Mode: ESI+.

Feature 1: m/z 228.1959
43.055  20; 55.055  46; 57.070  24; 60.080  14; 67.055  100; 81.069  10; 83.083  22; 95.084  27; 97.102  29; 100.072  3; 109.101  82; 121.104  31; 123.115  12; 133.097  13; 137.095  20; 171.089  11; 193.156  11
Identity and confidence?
The ion is C13H26NO2+. A better scan would help confirm this. tR 7109 s.
Peak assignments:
  109.101 C8H13+
  81.069 C6H9+
  67.055 C5H7+
  57.070 C4H9+
  55.055 C4H7+
  43.055 C3H7+

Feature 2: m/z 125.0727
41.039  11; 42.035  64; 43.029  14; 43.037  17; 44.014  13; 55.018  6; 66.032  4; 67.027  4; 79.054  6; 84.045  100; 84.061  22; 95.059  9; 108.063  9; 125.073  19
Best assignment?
By mass alone: 84.045 C4H6NO+, 55.018 C3H3O+, 41.039 C3H5+. Commonly read as 84.045 (glutamate or glutamine fragment), though other structures fit. tR 7144 s.

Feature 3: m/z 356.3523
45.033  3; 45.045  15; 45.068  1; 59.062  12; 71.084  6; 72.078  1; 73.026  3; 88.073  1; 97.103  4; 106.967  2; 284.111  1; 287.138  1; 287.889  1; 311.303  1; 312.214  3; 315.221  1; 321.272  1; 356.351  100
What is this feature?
Ion formula probably C22H46NO2+. tR 7092 s.

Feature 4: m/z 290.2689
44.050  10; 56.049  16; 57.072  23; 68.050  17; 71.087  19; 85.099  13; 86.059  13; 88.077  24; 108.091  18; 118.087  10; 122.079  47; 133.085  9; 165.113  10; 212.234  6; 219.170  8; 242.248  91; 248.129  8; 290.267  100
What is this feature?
Ion formula probably C16H36NO3+. tR 7104 s.

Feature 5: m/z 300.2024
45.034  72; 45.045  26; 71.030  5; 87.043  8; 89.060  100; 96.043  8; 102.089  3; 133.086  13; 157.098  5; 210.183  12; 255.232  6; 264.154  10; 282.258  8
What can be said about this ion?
Likely Hexaethylene glycol, OCCOCCOCCOCCOCCOCCO (C12H26O7, [M+NH4]+). tR 7129 s.
Candidates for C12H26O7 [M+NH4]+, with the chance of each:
  Hexaethylene glycol, OCCOCCOCCOCCOCCOCCO: 87%
  other: 13%
Peak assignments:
  133.086 C6H13O3+ from *CCOCCOCCO
  89.060 C4H9O2+ from *CCOCCO
  87.043 C4H7O2+
  45.034 C2H5O+

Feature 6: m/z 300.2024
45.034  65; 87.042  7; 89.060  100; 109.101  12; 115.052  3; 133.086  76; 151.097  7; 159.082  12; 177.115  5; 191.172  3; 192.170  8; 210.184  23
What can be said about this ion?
Likely Hexaethylene glycol, OCCOCCOCCOCCOCCOCCO (C12H26O7, [M+NH4]+). tR 7170 s.
Candidates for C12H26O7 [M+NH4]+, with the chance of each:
  Hexaethylene glycol, OCCOCCOCCOCCOCCOCCO: 88%
  other: 12%
Peak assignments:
  151.097 C6H15O4+ from *OCCOCCOCCO
  133.086 C6H13O3+ from *CCOCCOCCO
  109.101 C8H13+
  89.060 C4H9O2+ from *CCOCCO
  45.034 C2H5O+

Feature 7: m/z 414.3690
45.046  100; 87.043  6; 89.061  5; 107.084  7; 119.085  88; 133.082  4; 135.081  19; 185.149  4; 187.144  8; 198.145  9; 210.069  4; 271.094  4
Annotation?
By mass alone: 135.081 C9H11O+, 119.085 C9H11+, 87.043 C4H7O2+. tR 7130 s.

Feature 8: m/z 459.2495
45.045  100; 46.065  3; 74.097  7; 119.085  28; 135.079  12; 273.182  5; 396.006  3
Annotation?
By mass alone: 119.085 C9H11+, 74.097 C4H12N+. tR 7136 s.

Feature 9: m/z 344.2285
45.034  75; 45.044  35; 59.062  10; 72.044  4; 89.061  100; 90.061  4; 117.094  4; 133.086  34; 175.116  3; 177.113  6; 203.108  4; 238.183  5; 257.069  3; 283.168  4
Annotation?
[M+NH4]+ of C14H30O8; best candidate, uncertain: heptaethylene glycol, OCCOCCOCCOCCOCCOCCOCCO. A better scan would help confirm this. tR 7128 s.
Candidates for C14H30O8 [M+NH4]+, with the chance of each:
  heptaethylene glycol, OCCOCCOCCOCCOCCOCCOCCO: 50%
  other: 50%
Peak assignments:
  177.113 C8H17O4+
  133.086 C6H13O3+
  89.061 C4H9O2+
  45.034 C2H5O+

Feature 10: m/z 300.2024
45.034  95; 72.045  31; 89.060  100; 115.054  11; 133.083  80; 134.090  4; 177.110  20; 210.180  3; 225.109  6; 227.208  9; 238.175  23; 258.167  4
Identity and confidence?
Ion formula probably C12H30NO7+. This ion alone may not settle the call. tR 7095 s.
Peak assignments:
  115.054 C9H7+
  89.060 C4H9O2+
  45.034 C2H5O+

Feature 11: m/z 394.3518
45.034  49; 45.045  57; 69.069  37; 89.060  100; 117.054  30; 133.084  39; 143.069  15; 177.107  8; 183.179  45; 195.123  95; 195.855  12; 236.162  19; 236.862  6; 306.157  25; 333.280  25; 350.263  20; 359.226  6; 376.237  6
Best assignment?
Ion formula probably C21H48NO5+. tR 7150 s.
Candidates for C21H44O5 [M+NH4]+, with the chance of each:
  2-[2-[2-(2-tridecoxyethoxy)ethoxy]ethoxy]ethanol, CCCCCCCCCCCCCOCCOCCOCCOCCO: 35%
  other: 65%
Peak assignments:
  195.123 C8H19O5+
  117.054 C5H9O3+
  45.034 C2H5O+

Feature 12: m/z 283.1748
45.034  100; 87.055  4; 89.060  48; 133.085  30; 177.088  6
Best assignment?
Ion formula probably C12H27O7+. This ion alone may not settle the call. tR 7116 s.

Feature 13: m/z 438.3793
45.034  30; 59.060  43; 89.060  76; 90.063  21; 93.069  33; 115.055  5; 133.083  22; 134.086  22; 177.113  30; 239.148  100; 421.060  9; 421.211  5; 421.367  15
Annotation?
Tentatively 2-[2-[2-[2-(2-tridecoxyethoxy)ethoxy]ethoxy]ethoxy]ethanol, CCCCCCCCCCCCCOCCOCCOCCOCCOCCO or a related isomer (C23H48O6, [M+NH4]+). tR 7146 s.
Candidates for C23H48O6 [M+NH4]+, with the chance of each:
  2-[2-[2-[2-(2-tridecoxyethoxy)ethoxy]ethoxy]ethoxy]ethanol, CCCCCCCCCCCCCOCCOCCOCCOCCOCCO: 16%
  other: 84%
Peak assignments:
  239.148 C10H23O6+
  45.034 C2H5O+

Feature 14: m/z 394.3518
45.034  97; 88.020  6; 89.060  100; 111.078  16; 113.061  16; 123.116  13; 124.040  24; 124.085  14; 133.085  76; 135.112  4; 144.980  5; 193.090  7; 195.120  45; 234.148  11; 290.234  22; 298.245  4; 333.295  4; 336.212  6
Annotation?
C21H48NO5+; most likely C21H44O5 as [M+NH4]+. No structure assigned. Likely class: Organooxygen compounds. A better scan would help confirm this. tR 7097 s.
Candidates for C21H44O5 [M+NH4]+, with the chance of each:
  2-[2-[2-(2-tridecoxyethoxy)ethoxy]ethoxy]ethanol, CCCCCCCCCCCCCOCCOCCOCCOCCO: 12%
  2-[2-[2-(2-tridecan-7-yloxyethoxy)ethoxy]ethoxy]ethanol, CCCCCCC(CCCCCC)OCCOCCOCCOCCO: 6%
  CCCCCCCCCCCC(C)OCCOCCOCCOCCO (in silico): 4%
  other: 78%
Peak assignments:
  123.116 C9H15+
  113.061 C6H9O2+
  45.034 C2H5O+

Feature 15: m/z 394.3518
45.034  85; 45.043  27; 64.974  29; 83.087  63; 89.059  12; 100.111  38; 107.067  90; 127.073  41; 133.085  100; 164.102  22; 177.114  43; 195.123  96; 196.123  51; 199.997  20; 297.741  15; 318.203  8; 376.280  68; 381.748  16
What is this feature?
Ion formula probably C21H48NO5+. tR 7117 s.

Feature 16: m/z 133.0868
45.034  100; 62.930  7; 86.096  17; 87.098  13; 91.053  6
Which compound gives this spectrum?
By mass alone: 45.034 C2H5O+. tR 7101 s.

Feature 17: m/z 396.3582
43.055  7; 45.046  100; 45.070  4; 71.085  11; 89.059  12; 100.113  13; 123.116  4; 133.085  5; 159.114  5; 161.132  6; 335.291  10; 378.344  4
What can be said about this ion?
Ranked ion formulas (unconfirmed): C23H46N3O2+ (54% of fragment height). The first would be C23H45N3O2 as [M+H]+. If C23H46N3O2+: assigned ions: 161.132 C12H17+, 123.116 C9H15+, 71.085 C5H11+. tR 7119 s.

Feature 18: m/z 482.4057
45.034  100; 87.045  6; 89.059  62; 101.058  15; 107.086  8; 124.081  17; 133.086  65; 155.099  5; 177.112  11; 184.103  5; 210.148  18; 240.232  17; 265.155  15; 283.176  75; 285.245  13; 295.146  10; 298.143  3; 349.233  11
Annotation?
Ion formula probably C25H56NO7+. The call may need more than this one scan. tR 7102 s.
Candidates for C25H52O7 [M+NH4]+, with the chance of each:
  CCCCCCCCCCCCCOCCOCCOCCOCCOCCOCCO: 16%
  CCCCCCCCCCCC(C)OCCOCCOCCOCCOCCOCCO (in silico): 3%
  other: 81%
Peak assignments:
  283.176 C12H27O7+
  240.232 C15H30NO+
  210.148 C12H20NO2+
  107.086 C8H11+

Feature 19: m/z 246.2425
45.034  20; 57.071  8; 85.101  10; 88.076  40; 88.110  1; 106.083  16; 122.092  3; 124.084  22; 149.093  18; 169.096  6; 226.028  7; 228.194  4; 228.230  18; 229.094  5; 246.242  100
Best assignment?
Ion formula probably C14H32NO2+. tR 7136 s.

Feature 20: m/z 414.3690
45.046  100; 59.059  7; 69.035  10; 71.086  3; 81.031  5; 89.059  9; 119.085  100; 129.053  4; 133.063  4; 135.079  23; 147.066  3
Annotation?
By mass alone: 119.085 C9H11+, 89.059 C4H9O2+. tR 7094 s.

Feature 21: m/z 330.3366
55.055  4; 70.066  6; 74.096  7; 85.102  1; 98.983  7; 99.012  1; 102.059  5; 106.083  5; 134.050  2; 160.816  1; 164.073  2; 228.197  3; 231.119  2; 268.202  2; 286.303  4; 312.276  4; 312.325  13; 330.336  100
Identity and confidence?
The ion is C20H44NO2+. tR 7162 s.

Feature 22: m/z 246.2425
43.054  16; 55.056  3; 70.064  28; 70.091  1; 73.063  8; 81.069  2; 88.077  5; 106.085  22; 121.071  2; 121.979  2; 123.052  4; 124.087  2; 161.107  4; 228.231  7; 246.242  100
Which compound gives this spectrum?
Tentatively 2-[decyl(2-hydroxyethyl)amino]ethanol, CCCCCCCCCCN(CCO)CCO or a related isomer (C14H31NO2, [M+H]+). Likely class: Organonitrogen compounds. A better scan would help confirm this. tR 7082 s.
Candidates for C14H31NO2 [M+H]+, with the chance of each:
  2-[decyl(2-hydroxyethyl)amino]ethanol, CCCCCCCCCCN(CCO)CCO: 53%
  other: 47%
Peak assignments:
  246.242 C14H32NO2+ precursor
  228.231 C14H30NO+
  81.069 C6H9+
  70.064 C4H8N+
  43.054 C3H7+

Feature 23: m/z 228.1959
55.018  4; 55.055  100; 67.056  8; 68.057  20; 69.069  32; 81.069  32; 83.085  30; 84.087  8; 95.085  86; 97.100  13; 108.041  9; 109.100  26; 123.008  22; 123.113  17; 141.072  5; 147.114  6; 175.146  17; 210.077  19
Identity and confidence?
The ion is C13H26NO2+. A better scan would help confirm this. tR 7144 s.
Peak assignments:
  95.085 C7H11+
  83.085 C6H11+
  81.069 C6H9+
  69.069 C5H9+
  55.055 C4H7+
  55.018 C3H3O+

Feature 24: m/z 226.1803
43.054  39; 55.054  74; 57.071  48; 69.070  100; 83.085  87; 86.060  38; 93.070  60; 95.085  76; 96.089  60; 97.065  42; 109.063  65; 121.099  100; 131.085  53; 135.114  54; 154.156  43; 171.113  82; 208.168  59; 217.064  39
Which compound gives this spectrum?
The ion is C13H24NO2+. tR 7151 s.

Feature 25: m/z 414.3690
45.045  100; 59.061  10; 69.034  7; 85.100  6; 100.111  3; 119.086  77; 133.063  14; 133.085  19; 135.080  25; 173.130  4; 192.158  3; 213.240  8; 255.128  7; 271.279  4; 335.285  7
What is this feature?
By mass alone: 135.080 C9H11O+, 85.100 C6H13+, 69.034 C4H5O+, 59.061 C2H7N2+. tR 7164 s.

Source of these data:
Source: Homo sapiens
Instrument: 6545 Q-TOF LC/MS
Dose: 8 uL injection
Project: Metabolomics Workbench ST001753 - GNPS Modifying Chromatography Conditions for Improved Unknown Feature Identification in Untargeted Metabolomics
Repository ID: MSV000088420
